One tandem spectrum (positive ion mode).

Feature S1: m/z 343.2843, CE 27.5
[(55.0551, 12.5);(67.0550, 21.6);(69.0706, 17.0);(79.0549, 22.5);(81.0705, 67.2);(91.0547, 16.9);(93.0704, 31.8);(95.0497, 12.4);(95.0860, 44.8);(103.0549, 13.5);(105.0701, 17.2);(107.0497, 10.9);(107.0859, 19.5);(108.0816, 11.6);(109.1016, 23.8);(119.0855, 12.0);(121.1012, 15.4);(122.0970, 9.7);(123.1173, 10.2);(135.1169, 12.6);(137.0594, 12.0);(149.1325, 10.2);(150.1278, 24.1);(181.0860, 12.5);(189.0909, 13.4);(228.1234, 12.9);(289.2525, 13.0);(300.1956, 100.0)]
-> Precursor loses 3 H2O to 289.2525. Ion formula probably C20H39O4+.

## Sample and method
Organism listed for the study: Cheniella glauca
Instrument: Q Exactive
Project: Reference metabolome of Cheniella glauca, several tissues, redundant spectra removed
